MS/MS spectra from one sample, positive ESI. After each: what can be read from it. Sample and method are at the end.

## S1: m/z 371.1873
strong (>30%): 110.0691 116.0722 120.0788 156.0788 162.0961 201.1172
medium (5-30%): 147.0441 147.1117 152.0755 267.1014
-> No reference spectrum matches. No formula scored well. By mass alone: 147.1117 C6H15N2O2+. RT = 2.6 min

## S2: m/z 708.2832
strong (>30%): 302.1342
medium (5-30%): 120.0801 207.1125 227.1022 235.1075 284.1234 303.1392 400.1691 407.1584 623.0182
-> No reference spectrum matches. No formula scored well. By mass alone: 120.0801 C8H10N+. RT = 2.8 min

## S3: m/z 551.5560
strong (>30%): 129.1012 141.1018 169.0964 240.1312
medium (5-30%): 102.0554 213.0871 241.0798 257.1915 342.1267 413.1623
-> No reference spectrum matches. No formula scored well. By mass alone: 102.0554 C4H8NO2+. RT = 2.9 min

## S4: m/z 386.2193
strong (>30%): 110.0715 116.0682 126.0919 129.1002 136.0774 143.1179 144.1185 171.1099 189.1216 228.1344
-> [M+Na]+ of C23H29N3O: Opipramol, OCCN1CCN(CCCN2c3ccccc3C=Cc3ccccc32)CC1. RT = 2.9 min

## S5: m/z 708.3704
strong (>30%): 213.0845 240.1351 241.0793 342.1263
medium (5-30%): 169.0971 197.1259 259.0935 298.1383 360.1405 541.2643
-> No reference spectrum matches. No formula scored well. RT = 2.9 min

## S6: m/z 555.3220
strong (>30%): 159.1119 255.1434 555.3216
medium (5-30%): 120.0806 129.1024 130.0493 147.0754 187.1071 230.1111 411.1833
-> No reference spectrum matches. No formula scored well. By mass alone: 147.0754 C5H11N2O3+, 130.0493 C5H8NO3+, 129.1024 C6H13N2O+, 120.0806 C8H10N+. Possible markers: 120.0806 (phenylalanine immonium). RT = 3.0 min

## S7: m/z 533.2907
strong (>30%): 129.0999 141.1039 173.1285 [C8H17N2O2+] 187.1025 201.1217 [C9H17N2O3+] 244.1284 [C10H18N3O4+] 285.1562
medium (5-30%): 226.1127 [C5H16N5O5+] 313.1481 331.1596 [C13H23N4O6+]
-> Tentative composition C22H41N6O9+. A better scan would help confirm this. (p = 0.69). RT = 3.0 min

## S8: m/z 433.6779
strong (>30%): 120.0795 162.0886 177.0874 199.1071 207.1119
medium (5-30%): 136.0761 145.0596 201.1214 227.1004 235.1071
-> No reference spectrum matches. No formula scored well. By mass alone: 145.0596 C5H9N2O3+, 136.0761 C8H10NO+. Possible markers: 136.0761 (tyrosine immonium). RT = 3.1 min

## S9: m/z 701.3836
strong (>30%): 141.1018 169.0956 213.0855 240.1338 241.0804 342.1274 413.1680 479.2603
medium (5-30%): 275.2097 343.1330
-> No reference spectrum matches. Formula candidates: C41H51F2N4O4+ (score 0.35, explains 100%). RT = 3.1 min

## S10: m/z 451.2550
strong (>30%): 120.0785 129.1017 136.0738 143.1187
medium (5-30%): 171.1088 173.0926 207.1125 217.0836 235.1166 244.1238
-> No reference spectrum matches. No formula scored well. RT = 3.2 min

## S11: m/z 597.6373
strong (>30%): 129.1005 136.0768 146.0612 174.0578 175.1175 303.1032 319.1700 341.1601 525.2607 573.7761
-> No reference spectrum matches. No formula scored well. RT = 3.2 min

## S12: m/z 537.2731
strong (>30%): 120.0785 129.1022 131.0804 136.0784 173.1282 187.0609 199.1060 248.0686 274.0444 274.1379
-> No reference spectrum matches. No formula scored well. By mass alone: 131.0804 C5H11N2O2+, 129.1022 C6H13N2O+. RT = 3.4 min

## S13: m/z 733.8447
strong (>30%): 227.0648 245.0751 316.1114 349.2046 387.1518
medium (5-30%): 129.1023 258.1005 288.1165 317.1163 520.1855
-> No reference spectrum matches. No formula scored well. By mass alone: 129.1023 C6H13N2O+. RT = 3.4 min

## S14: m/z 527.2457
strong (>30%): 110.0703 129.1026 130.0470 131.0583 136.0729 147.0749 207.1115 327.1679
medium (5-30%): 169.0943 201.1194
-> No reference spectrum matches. No formula scored well. By mass alone: 147.0749 C5H11N2O3+, 129.1026 C6H13N2O+, 110.0703 C5H8N3+. Possible markers: 110.0703 (histidine immonium). RT = 3.4 min

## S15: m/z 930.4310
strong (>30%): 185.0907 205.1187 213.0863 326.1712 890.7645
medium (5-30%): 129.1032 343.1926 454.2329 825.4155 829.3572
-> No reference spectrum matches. No formula scored well. RT = 3.4 min

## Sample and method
Organism or sample type: Mus musculus
MS platform: maXis
Preparation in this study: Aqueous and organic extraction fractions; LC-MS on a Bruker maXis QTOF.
Extract: aqueous
Data set: Mouse dataset
